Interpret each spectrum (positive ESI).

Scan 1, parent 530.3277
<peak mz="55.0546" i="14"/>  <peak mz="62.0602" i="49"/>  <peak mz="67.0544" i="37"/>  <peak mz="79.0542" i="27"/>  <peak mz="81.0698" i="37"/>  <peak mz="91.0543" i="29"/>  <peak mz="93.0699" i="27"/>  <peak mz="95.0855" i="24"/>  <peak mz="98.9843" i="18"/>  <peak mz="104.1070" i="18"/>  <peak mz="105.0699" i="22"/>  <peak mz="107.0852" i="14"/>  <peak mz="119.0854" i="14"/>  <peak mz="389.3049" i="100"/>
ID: By mass alone: 119.0854 C9H11+, 107.0852 C8H11+, 105.0699 C8H9+, 104.1070 C5H14NO+, 95.0855 C7H11+, 93.0699 C7H9+, 91.0543 C7H7+, 81.0698 C6H9+, 79.0542 C6H7+, 67.0544 C5H7+, 62.0602 C2H8NO+, 55.0546 C4H7+. Tentative formulas, best first: C34H44NO4+ (score 0.39, explains 95%). RT = 7.7 min

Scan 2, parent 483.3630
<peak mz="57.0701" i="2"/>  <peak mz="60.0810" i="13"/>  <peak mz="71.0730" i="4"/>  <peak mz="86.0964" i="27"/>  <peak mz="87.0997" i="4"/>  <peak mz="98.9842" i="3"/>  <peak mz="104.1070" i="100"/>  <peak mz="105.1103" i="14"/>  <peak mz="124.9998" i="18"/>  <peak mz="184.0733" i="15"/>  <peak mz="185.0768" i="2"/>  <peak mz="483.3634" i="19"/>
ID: Likely the lipid LPC O-16:0 (C24H52NO6P, [M+H]+). What was isolated is the M+1 isotope of that ion. RT = 7.7 min

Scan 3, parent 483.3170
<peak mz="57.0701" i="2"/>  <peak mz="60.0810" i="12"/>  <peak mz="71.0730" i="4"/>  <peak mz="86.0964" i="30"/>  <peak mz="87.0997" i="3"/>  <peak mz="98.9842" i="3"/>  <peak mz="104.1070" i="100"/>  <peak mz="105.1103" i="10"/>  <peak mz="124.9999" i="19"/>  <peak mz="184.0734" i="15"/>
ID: By mass alone: 104.1070 C5H14NO+, 86.0964 C5H12N+, 60.0810 C3H10N+. RT = 7.7 min

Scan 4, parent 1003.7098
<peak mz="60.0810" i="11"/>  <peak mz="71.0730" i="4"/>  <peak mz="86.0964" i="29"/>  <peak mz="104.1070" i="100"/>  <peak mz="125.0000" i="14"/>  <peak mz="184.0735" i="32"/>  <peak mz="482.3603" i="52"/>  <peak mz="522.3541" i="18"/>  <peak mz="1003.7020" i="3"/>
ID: By mass alone: 104.1070 C5H14NO+, 86.0964 C5H12N+, 60.0810 C3H10N+. RT = 7.8 min

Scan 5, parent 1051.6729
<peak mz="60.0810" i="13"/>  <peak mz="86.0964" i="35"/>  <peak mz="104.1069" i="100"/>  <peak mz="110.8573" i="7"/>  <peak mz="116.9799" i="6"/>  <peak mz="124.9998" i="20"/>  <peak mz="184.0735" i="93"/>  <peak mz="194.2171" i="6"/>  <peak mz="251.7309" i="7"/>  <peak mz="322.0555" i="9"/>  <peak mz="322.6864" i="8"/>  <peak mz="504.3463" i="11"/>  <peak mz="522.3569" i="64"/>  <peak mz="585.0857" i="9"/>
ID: By mass alone: 104.1069 C5H14NO+, 86.0964 C5H12N+, 60.0810 C3H10N+. RT = 7.8 min

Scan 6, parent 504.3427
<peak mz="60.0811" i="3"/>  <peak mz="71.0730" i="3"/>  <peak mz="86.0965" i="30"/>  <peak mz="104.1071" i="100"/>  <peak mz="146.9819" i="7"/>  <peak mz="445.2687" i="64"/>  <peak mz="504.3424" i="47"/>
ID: Tentatively the lipid LPC O-16:0 (C24H52NO6P, [M+Na]+). RT = 7.8 min.
Assigned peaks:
- 504.3424: C24H52NNaO6P+ precursor
- 445.2687: C21H43NaO6P+ loss of C3H9N
- 146.9819: C2H5NaO4P+
- 104.1071: C5H14NO+
- 86.0965: C5H12N+

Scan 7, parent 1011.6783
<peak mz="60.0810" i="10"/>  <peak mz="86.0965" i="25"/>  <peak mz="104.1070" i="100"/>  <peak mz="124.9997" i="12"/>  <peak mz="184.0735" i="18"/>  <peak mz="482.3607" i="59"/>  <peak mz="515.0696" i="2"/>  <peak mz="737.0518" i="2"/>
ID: By mass alone: 104.1070 C5H14NO+, 86.0965 C5H12N+, 60.0810 C3H10N+. RT = 7.8 min

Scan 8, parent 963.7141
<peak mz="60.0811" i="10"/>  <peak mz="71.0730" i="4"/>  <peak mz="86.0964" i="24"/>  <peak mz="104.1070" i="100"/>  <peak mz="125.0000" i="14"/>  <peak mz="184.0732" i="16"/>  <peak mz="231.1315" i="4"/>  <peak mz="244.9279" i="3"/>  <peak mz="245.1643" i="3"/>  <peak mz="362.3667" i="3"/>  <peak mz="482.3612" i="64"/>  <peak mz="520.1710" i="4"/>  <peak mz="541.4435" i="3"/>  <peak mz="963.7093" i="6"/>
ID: Best ion formula, uncertain: C48H105N2O12P2+. Likely class: Glycerophospholipids. RT = 7.8 min.
Assigned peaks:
- 963.7093: C48H105N2O12P2+ precursor
- 482.3612: C24H53NO6P+
- 184.0732: C5H15NO4P+
- 125.0000: C2H6O4P+
- 104.1070: C5H14NO+
- 86.0964: C5H12N+
- 60.0811: C3H10N+

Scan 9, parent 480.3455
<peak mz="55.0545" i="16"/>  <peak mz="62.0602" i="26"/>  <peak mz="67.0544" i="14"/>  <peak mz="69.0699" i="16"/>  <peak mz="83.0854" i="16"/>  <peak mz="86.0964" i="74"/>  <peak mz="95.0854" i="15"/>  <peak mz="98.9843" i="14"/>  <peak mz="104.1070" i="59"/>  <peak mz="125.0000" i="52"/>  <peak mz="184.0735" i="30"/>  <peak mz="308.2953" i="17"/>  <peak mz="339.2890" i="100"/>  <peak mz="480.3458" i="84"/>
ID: Likely the lipid LPC O-16:1 (C24H50NO6P, [M+H]+). RT = 7.8 min.
Assigned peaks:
- 480.3458: C24H51NO6P+ precursor
- 339.2890: C21H39O3+
- 308.2953: C20H38NO+
- 184.0735: C5H15NO4P+
- 125.0000: C2H6O4P+
- 104.1070: C5H14NO+
- 98.9843: H4O4P+
- 95.0854: C7H11+
- 86.0964: C5H12N+
- 83.0854: C6H11+
- 69.0699: C5H9+
- 67.0544: C5H7+
- 62.0602: C2H8NO+
- 55.0545: C4H7+

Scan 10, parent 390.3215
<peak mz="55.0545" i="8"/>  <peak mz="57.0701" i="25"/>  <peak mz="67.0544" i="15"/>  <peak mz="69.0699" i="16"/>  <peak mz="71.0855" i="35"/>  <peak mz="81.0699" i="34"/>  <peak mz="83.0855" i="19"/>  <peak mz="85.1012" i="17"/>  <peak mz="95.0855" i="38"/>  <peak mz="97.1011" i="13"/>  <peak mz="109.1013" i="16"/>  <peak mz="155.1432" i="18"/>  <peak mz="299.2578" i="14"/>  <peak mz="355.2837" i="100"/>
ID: Tentatively the lipid MG 18:1;O (C21H40O5, [M+NH4]+). RT = 7.8 min.
Assigned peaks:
- 355.2837: C21H39O4+ loss of H2O + NH3
- 299.2578: C18H35O3+ loss of C3H9NO2
- 155.1432: C10H19O+
- 109.1013: C8H13+
- 97.1011: C7H13+
- 95.0855: C7H11+
- 85.1012: C6H13+
- 83.0855: C6H11+
- 81.0699: C6H9+
- 71.0855: C5H11+
- 69.0699: C5H9+
- 67.0544: C5H7+
- 57.0701: C4H9+
- 55.0545: C4H7+

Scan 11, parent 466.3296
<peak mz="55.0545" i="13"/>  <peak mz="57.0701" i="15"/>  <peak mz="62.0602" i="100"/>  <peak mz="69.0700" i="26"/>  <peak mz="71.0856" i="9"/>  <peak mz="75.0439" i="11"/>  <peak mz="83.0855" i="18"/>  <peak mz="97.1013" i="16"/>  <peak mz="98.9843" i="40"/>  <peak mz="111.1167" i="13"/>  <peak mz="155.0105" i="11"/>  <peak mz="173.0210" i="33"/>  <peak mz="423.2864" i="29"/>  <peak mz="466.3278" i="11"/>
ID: C23H49NO6P+; most likely C23H48NO6P as [M+H]+. No structure assigned. Likely class: Glycerophospholipids. RT = 7.9 min.
Assigned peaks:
- 466.3278: C23H49NO6P+ precursor
- 423.2864: C21H44O6P+ loss of C2H5N
- 173.0210: C3H10O6P+
- 155.0105: C3H8O5P+
- 111.1167: C8H15+
- 98.9843: H4O4P+
- 97.1013: C7H13+
- 83.0855: C6H11+
- 75.0439: C3H7O2+
- 71.0856: C5H11+
- 69.0700: C5H9+
- 62.0602: C2H8NO+
- 57.0701: C4H9+
- 55.0545: C4H7+

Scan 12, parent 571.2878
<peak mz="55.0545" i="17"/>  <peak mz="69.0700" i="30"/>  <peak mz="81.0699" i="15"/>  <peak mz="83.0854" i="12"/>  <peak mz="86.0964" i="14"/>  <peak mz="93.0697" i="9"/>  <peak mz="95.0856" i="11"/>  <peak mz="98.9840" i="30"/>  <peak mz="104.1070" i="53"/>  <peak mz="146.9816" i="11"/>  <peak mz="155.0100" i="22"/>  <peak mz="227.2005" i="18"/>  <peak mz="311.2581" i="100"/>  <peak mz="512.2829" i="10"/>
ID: By mass alone: 104.1070 C5H14NO+, 95.0856 C7H11+, 93.0697 C7H9+, 86.0964 C5H12N+, 83.0854 C6H11+, 81.0699 C6H9+, 69.0700 C5H9+, 55.0545 C4H7+. RT = 7.9 min

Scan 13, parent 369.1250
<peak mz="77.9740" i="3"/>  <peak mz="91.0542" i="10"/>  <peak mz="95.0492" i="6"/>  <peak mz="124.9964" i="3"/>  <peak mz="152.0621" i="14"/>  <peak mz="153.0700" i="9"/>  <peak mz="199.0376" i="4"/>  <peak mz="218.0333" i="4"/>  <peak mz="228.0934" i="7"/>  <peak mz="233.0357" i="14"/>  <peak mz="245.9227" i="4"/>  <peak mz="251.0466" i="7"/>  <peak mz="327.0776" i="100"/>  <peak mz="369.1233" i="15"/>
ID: Tentatively diphenyl (4-propan-2-ylphenyl) phosphate, CC(C)c1ccc(OP(=O)(Oc2ccccc2)Oc2ccccc2)cc1 or a related isomer (C21H21O4P, [M+H]+). Likely class: Organic phosphoric acids and derivatives. RT = 7.9 min.
Structure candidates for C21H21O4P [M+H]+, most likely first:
- 2-Isopropylphenyl diphenyl phosphate, CC(C)c1ccccc1OP(=O)(Oc1ccccc1)Oc1ccccc1: 0.30
- diphenyl (4-propan-2-ylphenyl) phosphate, CC(C)c1ccc(OP(=O)(Oc2ccccc2)Oc2ccccc2)cc1: 0.19
- diphenyl (3-propan-2-ylphenyl) phosphate, CC(C)c1cccc(OP(=O)(Oc2ccccc2)Oc2ccccc2)c1: 0.03
- other: 0.48
Assigned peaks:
- 369.1233: C21H22O4P+ precursor
- 327.0776: C18H16O4P+ loss of C3H6
- 251.0466: C12H12O4P+
- 233.0357: C12H10O3P+
- 153.0700: C12H9+
- 152.0621: C12H8+•
- 95.0492: C6H7O+
- 91.0542: C7H7+

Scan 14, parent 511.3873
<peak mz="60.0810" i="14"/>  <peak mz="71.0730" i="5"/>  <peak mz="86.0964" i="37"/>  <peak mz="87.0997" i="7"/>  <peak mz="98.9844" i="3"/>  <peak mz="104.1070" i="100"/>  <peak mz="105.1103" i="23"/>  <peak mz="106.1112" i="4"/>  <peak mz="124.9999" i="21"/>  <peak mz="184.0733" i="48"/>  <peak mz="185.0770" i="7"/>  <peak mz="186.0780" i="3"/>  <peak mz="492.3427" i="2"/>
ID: Best ion formula, uncertain: C25H56N2O6P+. This ion alone may not settle the call. RT = 7.9 min.
Assigned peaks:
- 184.0733: C5H15NO4P+
- 124.9999: C2H6O4P+
- 104.1070: C5H14NO+
- 86.0964: C5H12N+
- 60.0810: C3H10N+

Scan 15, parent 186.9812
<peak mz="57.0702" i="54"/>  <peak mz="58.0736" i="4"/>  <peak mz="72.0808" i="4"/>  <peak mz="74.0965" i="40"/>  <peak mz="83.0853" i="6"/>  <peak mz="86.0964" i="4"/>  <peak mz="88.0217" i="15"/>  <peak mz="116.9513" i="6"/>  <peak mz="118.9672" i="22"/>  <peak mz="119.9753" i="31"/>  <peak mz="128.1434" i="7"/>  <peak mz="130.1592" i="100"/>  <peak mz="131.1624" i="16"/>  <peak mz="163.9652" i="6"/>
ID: No annotation. RT = 8.0 min

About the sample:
Organism: Homo sapiens
MS platform: Q Exactive
Treatment: after Trikafta
Clinical group: cystic fibrosis
Dataset: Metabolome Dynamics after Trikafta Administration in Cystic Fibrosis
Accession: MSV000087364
